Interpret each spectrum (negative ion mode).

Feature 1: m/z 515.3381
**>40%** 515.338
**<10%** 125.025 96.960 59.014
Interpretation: Ion formula probably C31H47O6-. Energy setting: 27.5.
Assigned peaks: 515.338: C31H47O6- precursor; 125.025: C6H5O3-; 59.014: C2H3O2-

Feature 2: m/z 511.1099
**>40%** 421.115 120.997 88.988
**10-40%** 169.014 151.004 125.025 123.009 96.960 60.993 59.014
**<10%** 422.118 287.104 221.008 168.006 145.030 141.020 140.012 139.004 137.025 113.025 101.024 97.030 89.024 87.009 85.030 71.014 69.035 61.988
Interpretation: Ion formula probably C22H23O14-. Energy setting: 27.5.
Assigned peaks: 421.115: C20H21O10- (C2H2O4 lost); 169.014: C7H5O5-; 125.025: C6H5O3-; 113.025: C5H5O3-; 101.024: C4H5O3-; 88.988: C2HO4-; 85.030: C4H5O2-; 71.014: C3H3O2-; 60.993: CHO3-; 59.014: C2H3O2-

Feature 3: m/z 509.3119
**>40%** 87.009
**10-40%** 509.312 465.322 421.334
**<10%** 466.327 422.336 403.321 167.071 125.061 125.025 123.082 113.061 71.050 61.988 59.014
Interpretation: Ion formula probably C28H45O8-. Energy setting: 27.5.
Assigned peaks: 509.312: C28H45O8- precursor; 465.322: C27H45O6- (CO2 lost); 421.334: C26H45O4- (C2O4 lost); 167.071: C9H11O3-; 125.025: C6H5O3-; 87.009: C3H3O3-; 59.014: C2H3O2-

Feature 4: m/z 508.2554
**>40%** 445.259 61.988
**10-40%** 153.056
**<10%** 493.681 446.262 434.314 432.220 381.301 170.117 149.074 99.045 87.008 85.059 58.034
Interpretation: Ion formula probably C26H38NO9-. Energy setting: 27.5.
Assigned peaks: 153.056: C8H9O3-; 99.045: C5H7O2-

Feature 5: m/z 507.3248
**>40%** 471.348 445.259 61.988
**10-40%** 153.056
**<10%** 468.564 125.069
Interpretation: Ion formula probably C30H48ClO4-. Some main peaks are unassigned, so the spectrum may be mixed. Energy setting: 27.5.

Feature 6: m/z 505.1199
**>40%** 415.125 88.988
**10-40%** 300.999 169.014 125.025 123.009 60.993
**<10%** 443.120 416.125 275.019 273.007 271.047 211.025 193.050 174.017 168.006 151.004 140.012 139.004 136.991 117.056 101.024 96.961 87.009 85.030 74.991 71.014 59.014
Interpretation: By mass alone: 125.025 C6H5O3-, 117.056 C5H9O3-, 71.014 C3H3O2-, 59.014 C2H3O2-. Energy setting: 27.5.

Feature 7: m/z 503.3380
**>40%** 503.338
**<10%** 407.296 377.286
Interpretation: Ion formula C30H47O6-; adduct and structure open. Energy setting: 27.5.
Assigned peaks: 503.338: C30H47O6- precursor; 407.296: C28H39O2- (C2H8O4 lost); 377.286: C27H37O-

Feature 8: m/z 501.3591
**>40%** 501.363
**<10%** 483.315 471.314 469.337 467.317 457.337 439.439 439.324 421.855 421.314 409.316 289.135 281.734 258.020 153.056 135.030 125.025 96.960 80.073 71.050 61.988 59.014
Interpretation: By mass alone: 153.056 C8H9O3-, 125.025 C6H5O3-, 71.050 C4H7O-, 59.014 C2H3O2-. Energy setting: 27.5.

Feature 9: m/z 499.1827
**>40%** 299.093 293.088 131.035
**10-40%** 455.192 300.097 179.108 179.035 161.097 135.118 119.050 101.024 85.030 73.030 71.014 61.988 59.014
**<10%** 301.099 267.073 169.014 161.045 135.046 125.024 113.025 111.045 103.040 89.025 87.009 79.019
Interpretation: Ion formula C23H31O12-; adduct and structure open. Energy setting: 27.5.
Assigned peaks: 455.192: C22H31O10- (CO2 lost); 293.088: C11H17O9-; 267.073: C9H15O9-; 179.108: C11H15O2-; 179.035: C9H7O4-; 169.014: C7H5O5-; 161.097: C11H13O-; 161.045: C6H9O5-; 135.118: C10H15-; 135.046: C8H7O2-; 131.035: C5H7O4-; 125.024: C6H5O3-; 119.050: C8H7O-; 113.025: C5H5O3-; 103.040: C4H7O3-; 101.024: C4H5O3-; 89.025: C3H5O3-; 87.009: C3H3O3-; 85.030: C4H5O2-; 79.019: C5H3O-; 73.030: C3H5O2-; 71.014: C3H3O2-; 59.014: C2H3O2-

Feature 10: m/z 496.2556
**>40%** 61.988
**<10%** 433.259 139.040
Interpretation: Ion formula probably C25H38NO9-. Energy setting: 27.5.

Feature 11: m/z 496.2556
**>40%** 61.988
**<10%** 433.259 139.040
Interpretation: Ion formula probably C25H38NO9-. Energy setting: 27.5.

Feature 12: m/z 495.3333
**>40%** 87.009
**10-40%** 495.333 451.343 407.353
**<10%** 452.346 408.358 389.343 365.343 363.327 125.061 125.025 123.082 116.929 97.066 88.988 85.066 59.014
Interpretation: Likely formula C28H48O7 ([M-H]-, ion C28H47O7-). Energy setting: 27.5.
Assigned peaks: 495.333: C28H47O7- precursor; 451.343: C27H47O5- (CO2 lost); 407.353: C26H47O3- (C2O4 lost); 389.343: C26H45O2-; 363.327: C24H43O2-; 125.061: C7H9O2-; 87.009: C3H3O3-; 59.014: C2H3O2-

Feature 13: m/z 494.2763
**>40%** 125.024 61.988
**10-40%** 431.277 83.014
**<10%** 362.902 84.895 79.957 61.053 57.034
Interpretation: Candidate ion formulas, none certain: C26H40NO8-, score 0.82. Under C26H40NO8-: assigned ions: 125.024 C6H5O3-, 83.014 C4H3O2-, 57.034 C3H5O-. Energy setting: 27.5.

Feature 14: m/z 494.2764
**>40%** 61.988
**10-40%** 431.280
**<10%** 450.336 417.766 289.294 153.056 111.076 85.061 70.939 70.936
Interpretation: Ion formula probably C26H40NO8-. Energy setting: 27.5.
Assigned peaks: 153.056: C8H9O3-

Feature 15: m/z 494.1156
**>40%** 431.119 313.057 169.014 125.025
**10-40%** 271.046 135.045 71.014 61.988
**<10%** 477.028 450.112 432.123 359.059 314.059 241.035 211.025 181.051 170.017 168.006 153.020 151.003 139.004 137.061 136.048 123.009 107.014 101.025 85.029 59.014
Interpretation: By mass alone: 125.025 C6H5O3-, 71.014 C3H3O2-, 59.014 C2H3O2-. Energy setting: 27.5.

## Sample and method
Source given for the study: Syzygium hancei
MS platform: Q Exactive
Study: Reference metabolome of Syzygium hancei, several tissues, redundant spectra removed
